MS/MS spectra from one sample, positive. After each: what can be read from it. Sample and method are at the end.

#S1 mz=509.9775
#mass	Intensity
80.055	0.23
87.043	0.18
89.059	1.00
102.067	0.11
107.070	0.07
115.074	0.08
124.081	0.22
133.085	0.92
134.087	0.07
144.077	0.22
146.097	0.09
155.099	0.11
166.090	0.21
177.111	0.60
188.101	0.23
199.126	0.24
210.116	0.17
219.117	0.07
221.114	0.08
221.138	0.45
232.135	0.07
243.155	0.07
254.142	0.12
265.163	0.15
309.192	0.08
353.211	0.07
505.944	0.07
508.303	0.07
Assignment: Fragments with one fitting formula: 107.070 C4H11O3+, 89.059 C4H9O2+, 87.043 C4H7O2+. Often a marker: 89.059 (polyethylene glycol unit); isomers are possible. No formula scored well. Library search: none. RT 3.9 min.

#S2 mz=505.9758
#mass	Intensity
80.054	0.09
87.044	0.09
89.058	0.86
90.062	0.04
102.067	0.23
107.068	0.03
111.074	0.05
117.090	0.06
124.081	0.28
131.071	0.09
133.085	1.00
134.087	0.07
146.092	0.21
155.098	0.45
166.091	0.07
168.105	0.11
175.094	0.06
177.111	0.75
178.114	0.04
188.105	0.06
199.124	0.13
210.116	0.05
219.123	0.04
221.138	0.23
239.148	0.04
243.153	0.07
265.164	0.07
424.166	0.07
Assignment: Fragments with one fitting formula: 89.058 C4H9O2+, 87.044 C4H7O2+. Often a marker: 89.058 (polyethylene glycol unit); isomers are possible. No formula scored well. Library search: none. RT 3.9 min.

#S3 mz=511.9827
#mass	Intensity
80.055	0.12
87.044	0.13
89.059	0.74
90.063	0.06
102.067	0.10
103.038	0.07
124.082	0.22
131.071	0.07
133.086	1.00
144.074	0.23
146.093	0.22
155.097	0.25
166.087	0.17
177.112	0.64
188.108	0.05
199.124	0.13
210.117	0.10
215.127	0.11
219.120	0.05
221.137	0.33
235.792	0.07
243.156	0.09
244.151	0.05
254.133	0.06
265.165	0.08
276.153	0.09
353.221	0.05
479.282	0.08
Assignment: Fragments with one fitting formula: 103.038 C4H7O3+, 89.059 C4H9O2+, 87.044 C4H7O2+. Often a marker: 89.059 (polyethylene glycol unit); isomers are possible. No formula scored well. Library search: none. RT 3.9 min.

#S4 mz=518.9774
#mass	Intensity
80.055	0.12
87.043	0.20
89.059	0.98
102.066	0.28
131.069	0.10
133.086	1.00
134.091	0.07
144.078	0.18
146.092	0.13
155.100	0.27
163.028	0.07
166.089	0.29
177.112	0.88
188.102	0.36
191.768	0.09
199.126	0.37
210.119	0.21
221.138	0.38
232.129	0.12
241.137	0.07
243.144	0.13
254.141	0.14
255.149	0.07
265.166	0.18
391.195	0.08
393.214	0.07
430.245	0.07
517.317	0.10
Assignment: Fragments with one fitting formula: 133.086 C6H13O3+, 89.059 C4H9O2+. Often a marker: 133.086 (polyethylene glycol unit), 89.059 (polyethylene glycol unit); isomers are possible. No formula scored well. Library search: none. RT 3.9 min.

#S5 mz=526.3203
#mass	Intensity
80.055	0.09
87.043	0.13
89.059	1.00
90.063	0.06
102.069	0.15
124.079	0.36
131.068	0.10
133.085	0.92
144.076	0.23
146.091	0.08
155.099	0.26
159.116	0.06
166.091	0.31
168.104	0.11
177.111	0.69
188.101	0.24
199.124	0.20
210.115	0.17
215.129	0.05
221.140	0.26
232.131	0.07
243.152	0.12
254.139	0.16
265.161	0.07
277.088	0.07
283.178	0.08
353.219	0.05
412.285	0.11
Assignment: Tentative composition C24H48NO11+. This scan alone may not settle the call. (p = 0.70). RT 3.9 min.
Annotated peaks: 87.043 C4H7O2+; 89.059 C4H9O2+; 133.085 C6H13O3+; 159.116 C12H15+; 221.140 C13H19NO2+•; 232.131 C14H18NO2+

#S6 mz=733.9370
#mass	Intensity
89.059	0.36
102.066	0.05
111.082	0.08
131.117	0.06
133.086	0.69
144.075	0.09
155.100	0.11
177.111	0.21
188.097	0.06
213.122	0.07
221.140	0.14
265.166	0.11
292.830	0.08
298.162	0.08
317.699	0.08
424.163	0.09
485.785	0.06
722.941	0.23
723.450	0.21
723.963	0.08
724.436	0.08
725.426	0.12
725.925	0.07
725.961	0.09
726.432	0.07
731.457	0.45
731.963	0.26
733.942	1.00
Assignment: Fragments with one fitting formula: 133.086 C6H13O3+, 89.059 C4H9O2+. Often a marker: 133.086 (polyethylene glycol unit), 89.059 (polyethylene glycol unit); isomers are possible. No formula scored well. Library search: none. RT 3.9 min.

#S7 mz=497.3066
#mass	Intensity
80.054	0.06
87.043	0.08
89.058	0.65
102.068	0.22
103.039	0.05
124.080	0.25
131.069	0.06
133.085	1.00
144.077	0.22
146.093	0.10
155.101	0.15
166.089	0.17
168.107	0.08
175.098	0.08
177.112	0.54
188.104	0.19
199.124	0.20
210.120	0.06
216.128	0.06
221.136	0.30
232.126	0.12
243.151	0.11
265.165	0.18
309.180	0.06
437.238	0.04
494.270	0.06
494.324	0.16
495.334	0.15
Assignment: Fragments with one fitting formula: 103.039 C4H7O3+, 89.058 C4H9O2+. Often a marker: 89.058 (polyethylene glycol unit); isomers are possible. No formula scored well. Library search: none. RT 3.9 min.

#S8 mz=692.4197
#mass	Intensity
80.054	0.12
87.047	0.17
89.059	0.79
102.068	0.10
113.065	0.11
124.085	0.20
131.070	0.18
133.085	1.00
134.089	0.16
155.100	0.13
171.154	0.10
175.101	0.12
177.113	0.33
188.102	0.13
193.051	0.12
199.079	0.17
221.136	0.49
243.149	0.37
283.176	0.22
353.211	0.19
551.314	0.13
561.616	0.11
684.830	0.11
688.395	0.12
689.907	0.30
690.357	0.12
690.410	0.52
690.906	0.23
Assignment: Tentative composition C34H62NO13+. (p = 0.59). RT 3.9 min.
Annotated peaks: 89.059 C4H9O2+; 131.070 C6H11O3+; 133.085 C6H13O3+; 193.051 C13H7NO+•; 199.079 C6H15O7+; 221.136 C10H21O5+; 283.176 C15H25NO4+•; 353.211 C26H27N+•

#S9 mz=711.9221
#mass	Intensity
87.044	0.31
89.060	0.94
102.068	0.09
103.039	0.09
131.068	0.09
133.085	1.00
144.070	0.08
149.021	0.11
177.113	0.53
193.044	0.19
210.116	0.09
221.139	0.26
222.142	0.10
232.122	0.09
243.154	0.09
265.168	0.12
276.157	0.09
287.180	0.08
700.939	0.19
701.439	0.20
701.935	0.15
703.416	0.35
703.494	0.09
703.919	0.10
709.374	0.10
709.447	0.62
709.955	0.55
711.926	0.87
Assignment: Fragments with one fitting formula: 89.060 C4H9O2+, 87.044 C4H7O2+. Often a marker: 89.060 (polyethylene glycol unit); isomers are possible. No formula scored well. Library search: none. RT 3.9 min.

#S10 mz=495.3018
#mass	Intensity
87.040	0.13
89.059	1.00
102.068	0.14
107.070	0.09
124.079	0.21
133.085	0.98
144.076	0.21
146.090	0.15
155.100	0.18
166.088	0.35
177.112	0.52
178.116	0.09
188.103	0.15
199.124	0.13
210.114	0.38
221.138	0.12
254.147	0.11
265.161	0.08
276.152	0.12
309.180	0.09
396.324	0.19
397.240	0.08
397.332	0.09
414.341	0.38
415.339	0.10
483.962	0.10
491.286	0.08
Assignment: Fragments with one fitting formula: 133.085 C6H13O3+, 107.070 C4H11O3+, 89.059 C4H9O2+. Often a marker: 133.085 (polyethylene glycol unit), 89.059 (polyethylene glycol unit); isomers are possible. No formula scored well. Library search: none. RT 3.9 min.

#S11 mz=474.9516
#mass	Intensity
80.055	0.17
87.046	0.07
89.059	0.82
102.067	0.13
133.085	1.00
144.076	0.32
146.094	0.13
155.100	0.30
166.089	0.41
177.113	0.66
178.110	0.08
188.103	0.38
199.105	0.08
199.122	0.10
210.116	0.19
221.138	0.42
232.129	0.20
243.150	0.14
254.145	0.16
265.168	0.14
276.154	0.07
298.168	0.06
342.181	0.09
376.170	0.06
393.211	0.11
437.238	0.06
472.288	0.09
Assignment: Fragments with one fitting formula: 144.076 C5H10N3O2+, 89.059 C4H9O2+. Often a marker: 89.059 (polyethylene glycol unit); isomers are possible. No formula scored well. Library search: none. RT 3.9 min.

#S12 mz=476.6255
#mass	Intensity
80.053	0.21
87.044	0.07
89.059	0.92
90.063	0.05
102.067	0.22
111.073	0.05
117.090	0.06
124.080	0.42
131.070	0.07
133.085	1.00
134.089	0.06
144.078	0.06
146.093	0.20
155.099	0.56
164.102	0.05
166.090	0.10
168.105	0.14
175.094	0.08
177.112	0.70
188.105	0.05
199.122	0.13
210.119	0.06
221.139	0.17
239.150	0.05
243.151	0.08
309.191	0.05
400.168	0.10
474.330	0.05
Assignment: Fragments with one fitting formula: 131.070 C6H11O3+, 89.059 C4H9O2+, 87.044 C4H7O2+. Often a marker: 89.059 (polyethylene glycol unit); isomers are possible. No formula scored well. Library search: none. RT 3.9 min.

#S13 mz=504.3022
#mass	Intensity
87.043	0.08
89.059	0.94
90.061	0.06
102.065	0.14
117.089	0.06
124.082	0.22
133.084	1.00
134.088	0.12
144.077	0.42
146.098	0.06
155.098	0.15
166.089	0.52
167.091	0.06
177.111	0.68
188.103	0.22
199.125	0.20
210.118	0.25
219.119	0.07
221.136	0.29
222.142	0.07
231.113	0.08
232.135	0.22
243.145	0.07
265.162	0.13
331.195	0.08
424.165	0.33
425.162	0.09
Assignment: Tentative composition C21H46NO12+. This scan alone may not settle the call. (p = 0.82). RT 3.9 min.
Annotated peaks: 87.043 C4H7O2+; 89.059 C4H9O2+; 117.089 C6H13O2+; 133.084 C6H13O3+; 221.136 C10H21O5+; 265.162 C12H25O6+

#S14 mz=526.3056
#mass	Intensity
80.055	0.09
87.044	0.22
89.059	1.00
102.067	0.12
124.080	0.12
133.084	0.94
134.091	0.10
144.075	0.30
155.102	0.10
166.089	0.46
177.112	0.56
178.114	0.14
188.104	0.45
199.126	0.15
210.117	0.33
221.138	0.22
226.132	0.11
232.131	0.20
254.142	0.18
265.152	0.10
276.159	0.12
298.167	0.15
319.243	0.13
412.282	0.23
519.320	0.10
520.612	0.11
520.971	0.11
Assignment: Fragments with one fitting formula: 144.075 C5H10N3O2+, 89.059 C4H9O2+, 87.044 C4H7O2+. Often a marker: 89.059 (polyethylene glycol unit); isomers are possible. No formula scored well. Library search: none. RT 3.9 min.

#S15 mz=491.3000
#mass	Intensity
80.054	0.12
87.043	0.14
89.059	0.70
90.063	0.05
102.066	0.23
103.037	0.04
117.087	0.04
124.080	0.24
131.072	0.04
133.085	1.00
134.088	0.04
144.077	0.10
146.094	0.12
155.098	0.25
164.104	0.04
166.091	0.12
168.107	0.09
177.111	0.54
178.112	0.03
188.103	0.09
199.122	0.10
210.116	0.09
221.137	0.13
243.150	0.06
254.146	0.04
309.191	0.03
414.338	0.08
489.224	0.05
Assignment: Tentative composition C28H43O7+. This scan alone may not settle the call. (p = 0.78). RT 3.9 min.
Annotated peaks: 87.043 C4H7O2+

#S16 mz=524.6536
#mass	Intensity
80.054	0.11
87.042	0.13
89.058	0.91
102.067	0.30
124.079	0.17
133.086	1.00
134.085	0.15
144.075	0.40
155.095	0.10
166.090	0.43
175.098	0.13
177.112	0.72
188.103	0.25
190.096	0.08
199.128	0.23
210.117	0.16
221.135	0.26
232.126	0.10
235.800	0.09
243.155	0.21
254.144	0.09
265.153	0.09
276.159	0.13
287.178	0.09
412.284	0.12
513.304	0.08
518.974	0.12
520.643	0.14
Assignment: Fragments with one fitting formula: 144.075 C5H10N3O2+, 133.086 C6H13O3+. Often a marker: 133.086 (polyethylene glycol unit); isomers are possible. No formula scored well. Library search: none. RT 3.9 min.

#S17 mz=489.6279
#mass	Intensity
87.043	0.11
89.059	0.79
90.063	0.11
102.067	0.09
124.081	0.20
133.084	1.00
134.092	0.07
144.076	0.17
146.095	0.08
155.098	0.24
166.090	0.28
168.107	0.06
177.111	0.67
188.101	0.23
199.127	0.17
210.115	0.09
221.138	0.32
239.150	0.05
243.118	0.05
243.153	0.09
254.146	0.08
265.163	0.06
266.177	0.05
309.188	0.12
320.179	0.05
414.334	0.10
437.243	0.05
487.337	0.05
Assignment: Fragments with one fitting formula: 146.095 C10H12N+, 89.059 C4H9O2+, 87.043 C4H7O2+. Often a marker: 89.059 (polyethylene glycol unit); isomers are possible. No formula scored well. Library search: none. RT 3.9 min.

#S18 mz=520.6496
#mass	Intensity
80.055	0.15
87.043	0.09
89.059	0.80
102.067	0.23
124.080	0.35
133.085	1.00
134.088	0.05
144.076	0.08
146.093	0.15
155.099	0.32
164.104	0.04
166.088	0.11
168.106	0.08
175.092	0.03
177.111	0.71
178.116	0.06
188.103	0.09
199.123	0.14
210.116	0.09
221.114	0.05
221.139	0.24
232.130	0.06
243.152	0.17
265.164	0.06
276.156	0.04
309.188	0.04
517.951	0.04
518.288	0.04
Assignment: Fragments with one fitting formula: 133.085 C6H13O3+, 89.059 C4H9O2+, 87.043 C4H7O2+. Often a marker: 133.085 (polyethylene glycol unit), 89.059 (polyethylene glycol unit); isomers are possible. No formula scored well. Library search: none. RT 3.9 min.

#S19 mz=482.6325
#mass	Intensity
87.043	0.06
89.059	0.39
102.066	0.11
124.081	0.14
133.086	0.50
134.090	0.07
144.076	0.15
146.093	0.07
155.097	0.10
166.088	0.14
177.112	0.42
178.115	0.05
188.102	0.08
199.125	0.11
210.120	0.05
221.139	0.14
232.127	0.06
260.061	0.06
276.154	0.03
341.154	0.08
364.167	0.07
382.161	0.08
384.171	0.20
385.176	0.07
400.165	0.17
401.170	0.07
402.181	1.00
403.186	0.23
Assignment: Fragments with one fitting formula: 133.086 C6H13O3+, 89.059 C4H9O2+, 87.043 C4H7O2+. Often a marker: 133.086 (polyethylene glycol unit), 89.059 (polyethylene glycol unit); isomers are possible. No formula scored well. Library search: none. RT 3.9 min.

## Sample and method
Sample origin: Homo sapiens
MS platform: maXis
Study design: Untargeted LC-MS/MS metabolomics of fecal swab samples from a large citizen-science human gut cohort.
Material: feces
Clinical group: unhealthy (not otherwise specified)
Extract: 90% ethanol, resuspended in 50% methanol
Study: AmericanGut3K dataset
Keywords: Fecal
Accession: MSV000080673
